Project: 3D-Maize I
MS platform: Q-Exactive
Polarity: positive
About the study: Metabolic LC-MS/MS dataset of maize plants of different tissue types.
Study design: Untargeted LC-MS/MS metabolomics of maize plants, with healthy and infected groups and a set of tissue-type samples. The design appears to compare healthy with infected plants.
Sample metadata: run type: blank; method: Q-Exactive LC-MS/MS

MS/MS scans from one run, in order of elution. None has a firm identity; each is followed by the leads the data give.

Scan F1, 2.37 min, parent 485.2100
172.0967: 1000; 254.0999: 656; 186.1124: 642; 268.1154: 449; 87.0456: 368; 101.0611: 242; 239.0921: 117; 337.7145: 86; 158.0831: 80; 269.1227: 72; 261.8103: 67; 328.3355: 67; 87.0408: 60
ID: C20H34N2NaO10+; most likely C10H17NO5 as [2M+Na]+. No structure assigned. Class: Carboxylic acids and derivatives. Another ion of the same compound would help confirm this. Confidence 0.85.
Peak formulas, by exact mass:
  172.0967 C8H14NO3+
  186.1124 C9H16NO3+
  239.0921 C12H15O5+
  254.0999 C10H17NNaO5+
  268.1154 C11H19NNaO5+
  269.1227 C10H21O8+

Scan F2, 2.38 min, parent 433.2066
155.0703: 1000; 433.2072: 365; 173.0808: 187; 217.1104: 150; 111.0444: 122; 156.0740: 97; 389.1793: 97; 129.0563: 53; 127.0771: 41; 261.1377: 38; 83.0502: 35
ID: [2M+H]+ of C10H16O5; best candidate, uncertain: Lactone G (AA-DEG), O=C1CCCCC(=O)OCCOCCO1. Another ion of the same compound would help confirm this. Confidence 0.58.
Peak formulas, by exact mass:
  111.0444 C6H7O2+
  155.0703 C8H11O3+
  173.0808 C8H13O4+
  433.2072 precursor

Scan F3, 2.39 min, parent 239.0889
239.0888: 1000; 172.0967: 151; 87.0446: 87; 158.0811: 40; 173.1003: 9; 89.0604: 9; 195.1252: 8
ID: Tentative composition C10H16NaO5+. Another ion of the same compound would help confirm this.

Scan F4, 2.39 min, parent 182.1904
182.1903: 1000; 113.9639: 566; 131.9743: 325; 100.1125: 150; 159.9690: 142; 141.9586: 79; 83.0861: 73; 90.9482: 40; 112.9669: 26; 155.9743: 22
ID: Ion formula C12H24N+; adduct and structure open.

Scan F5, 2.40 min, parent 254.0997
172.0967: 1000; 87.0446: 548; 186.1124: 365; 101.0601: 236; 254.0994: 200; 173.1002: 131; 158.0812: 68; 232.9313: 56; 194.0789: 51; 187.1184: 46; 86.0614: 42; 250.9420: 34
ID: [M+Na]+ of C10H17NO5; best candidate, uncertain: 2-[acetyl(2-acetyloxyethyl)amino]ethyl acetate, CC(=O)OCCN(CCOC(C)=O)C(C)=O. Confidence 0.64.
Peak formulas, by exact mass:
  86.0614 C4H8NO+
  87.0446 C4H7O2+
  101.0601 C5H9O2+
  158.0812 C7H12NO3+ loss of C3H5NaO2
  172.0967 C8H14NO3+ loss of C2H3NaO2
  186.1124 C9H16NO3+ loss of CHNaO2
  194.0789 C8H13NNaO3+ loss of C2H4O2
  254.0994 precursor
Possible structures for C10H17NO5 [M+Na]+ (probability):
  2-[acetyl(2-acetyloxyethyl)amino]ethyl acetate, CC(=O)OCCN(CCOC(C)=O)C(C)=O (0.64)
  none of these (0.36)

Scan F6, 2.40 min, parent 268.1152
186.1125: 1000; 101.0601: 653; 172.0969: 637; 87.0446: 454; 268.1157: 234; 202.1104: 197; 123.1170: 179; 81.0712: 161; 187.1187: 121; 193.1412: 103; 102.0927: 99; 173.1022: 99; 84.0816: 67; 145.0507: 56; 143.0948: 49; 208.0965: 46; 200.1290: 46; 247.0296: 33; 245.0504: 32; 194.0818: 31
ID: Tentative composition C11H19NNaO5+. Another ion of the same compound would help confirm this. Confidence 0.76.
Peak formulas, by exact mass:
  81.0712 C6H9+
  84.0816 C5H10N+
  87.0446 C4H7O2+
  101.0601 C5H9O2+
  102.0927 C5H12NO+
  123.1170 C9H15+
  145.0507 C6H9O4+
  172.0969 C8H14NO3+ loss of C3H5NaO2
  186.1125 C9H16NO3+ loss of C2H3NaO2
  200.1290 C10H18NO3+ loss of CHNaO2
  268.1157 precursor

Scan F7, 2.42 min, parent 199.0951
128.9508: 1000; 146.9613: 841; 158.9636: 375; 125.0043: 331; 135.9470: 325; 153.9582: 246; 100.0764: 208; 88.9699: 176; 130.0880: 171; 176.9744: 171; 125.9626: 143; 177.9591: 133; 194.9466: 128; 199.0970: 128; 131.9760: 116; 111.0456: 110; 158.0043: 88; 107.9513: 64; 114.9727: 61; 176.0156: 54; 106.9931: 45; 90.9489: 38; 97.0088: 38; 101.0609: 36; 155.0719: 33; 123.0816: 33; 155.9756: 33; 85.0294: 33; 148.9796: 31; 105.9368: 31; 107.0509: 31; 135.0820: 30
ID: Tentative composition C10H15O4+. Another ion of the same compound would help confirm this. Some main peaks are unassigned, so the spectrum may be mixed.

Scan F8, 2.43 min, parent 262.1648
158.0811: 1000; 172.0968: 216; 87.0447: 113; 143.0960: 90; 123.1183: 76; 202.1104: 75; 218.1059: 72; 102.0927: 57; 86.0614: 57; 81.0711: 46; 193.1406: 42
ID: Tentative composition C12H24NO5+. Confidence 0.69.
Peak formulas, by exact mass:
  81.0711 C6H9+
  86.0614 C4H8NO+
  87.0447 C4H7O2+
  102.0927 C5H12NO+
  123.1183 C9H15+
  158.0811 C7H12NO3+
  172.0968 C8H14NO3+ loss of C4H10O2

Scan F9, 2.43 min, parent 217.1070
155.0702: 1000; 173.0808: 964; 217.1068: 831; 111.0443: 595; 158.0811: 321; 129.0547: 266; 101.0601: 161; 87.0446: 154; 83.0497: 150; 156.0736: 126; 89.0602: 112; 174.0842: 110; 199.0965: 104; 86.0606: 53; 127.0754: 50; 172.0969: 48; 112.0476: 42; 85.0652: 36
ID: Tentatively Lactone G (AA-DEG), O=C1CCCCC(=O)OCCOCCO1 or a related isomer (C10H16O5, [M+H]+). Confidence 0.62.
Peak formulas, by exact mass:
  83.0497 C5H7O+
  87.0446 C4H7O2+
  89.0602 C4H9O2+
  101.0601 C5H9O2+
  111.0443 C6H7O2+
  127.0754 C7H11O2+ loss of C3H6O3
  129.0547 C6H9O3+ loss of C4H8O2
  155.0702 C8H11O3+ loss of C2H6O2
  173.0808 C8H13O4+ loss of C2H4O
  199.0965 C10H15O4+ loss of H2O
  217.1068 precursor
Possible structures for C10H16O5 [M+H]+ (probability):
  Lactone G (AA-DEG), O=C1CCCCC(=O)OCCOCCO1 (0.16)
  none of these (0.84)

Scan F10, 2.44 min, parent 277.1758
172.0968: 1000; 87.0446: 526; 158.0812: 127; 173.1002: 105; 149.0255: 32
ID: Tentative composition C12H25N2O5+. Confidence 0.90.
Peak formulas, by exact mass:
  87.0446 C4H7O2+
  158.0812 C7H12NO3+
  172.0968 C8H14NO3+

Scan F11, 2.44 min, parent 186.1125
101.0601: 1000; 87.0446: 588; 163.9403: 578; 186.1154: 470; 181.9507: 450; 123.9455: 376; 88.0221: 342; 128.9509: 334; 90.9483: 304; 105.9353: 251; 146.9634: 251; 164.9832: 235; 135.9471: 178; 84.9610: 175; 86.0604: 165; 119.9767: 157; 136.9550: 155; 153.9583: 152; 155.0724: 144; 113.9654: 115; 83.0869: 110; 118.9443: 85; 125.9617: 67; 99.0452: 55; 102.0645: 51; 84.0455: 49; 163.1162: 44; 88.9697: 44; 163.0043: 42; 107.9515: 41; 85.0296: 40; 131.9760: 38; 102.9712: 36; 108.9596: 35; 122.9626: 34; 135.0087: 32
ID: Tentative composition C9H16NO3+. Some main peaks are unassigned, so the spectrum may be mixed.

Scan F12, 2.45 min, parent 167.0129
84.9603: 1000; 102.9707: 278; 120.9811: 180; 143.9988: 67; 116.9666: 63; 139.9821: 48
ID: Likely inorganic or metal-containing ion. Confidence 0.80.

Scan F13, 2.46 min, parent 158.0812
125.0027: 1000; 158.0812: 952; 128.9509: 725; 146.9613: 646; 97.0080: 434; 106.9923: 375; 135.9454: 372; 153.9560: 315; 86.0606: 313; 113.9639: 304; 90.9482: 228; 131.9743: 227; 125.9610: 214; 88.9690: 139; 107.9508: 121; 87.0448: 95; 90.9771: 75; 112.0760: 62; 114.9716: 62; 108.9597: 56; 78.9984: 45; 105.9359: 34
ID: Ion formula C7H12NO3+; adduct and structure open. Another ion of the same compound would help confirm this. Some main peaks are unassigned, so the spectrum may be mixed.

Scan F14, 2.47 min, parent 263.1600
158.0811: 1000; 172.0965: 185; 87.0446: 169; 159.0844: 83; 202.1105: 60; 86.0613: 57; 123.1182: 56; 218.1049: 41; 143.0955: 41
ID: Tentative composition C11H23N2O5+. Confidence 0.80.
Peak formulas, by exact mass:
  86.0613 C4H8NO+
  87.0446 C4H7O2+
  123.1182 C9H15+
  158.0811 C7H12NO3+
  172.0965 C8H14NO3+ loss of C3H9NO2
Possible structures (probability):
  NCCOCCOCCNC(=O)CCCC(=O)O as [M+H]+ (0.06)
  2-(butanoylamino)-5-ethoxy-5-oxopentanoic acid, CCCC(=O)NC(CCC(=O)OCC)C(=O)O as [M+NH4]+ (0.06)
  none of these (0.88)

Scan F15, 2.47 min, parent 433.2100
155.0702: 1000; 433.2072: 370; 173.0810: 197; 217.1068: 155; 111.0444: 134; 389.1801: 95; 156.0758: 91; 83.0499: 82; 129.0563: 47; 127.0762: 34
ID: [M+H]+ of C20H32O10; best candidate, uncertain: 1,4,7,14,17,20-hexaoxacyclohexacosane-8,13,21,26-tetrone, O=C1CCCCC(=O)OCCOCCOC(=O)CCCCC(=O)OCCOCCO1. Class: Carboxylic acids and derivatives. Confidence 0.67.
Peak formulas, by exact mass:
  83.0499 C5H7O+
  111.0444 C6H7O2+
  155.0702 C8H11O3+
  173.0810 C8H13O4+
  217.1068 C10H17O5+
  389.1801 C18H29O9+ loss of C2H4O
  433.2072 precursor
Possible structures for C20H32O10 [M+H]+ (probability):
  1,4,7,14,17,20-hexaoxacyclohexacosane-8,13,21,26-tetrone, O=C1CCCCC(=O)OCCOCCOC(=O)CCCCC(=O)OCCOCCO1 (0.67)
  none of these (0.33)

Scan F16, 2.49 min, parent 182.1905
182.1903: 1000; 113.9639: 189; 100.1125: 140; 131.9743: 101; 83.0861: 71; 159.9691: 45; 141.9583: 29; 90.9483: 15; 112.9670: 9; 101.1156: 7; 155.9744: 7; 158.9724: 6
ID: Ion formula C12H24N+; adduct and structure open.
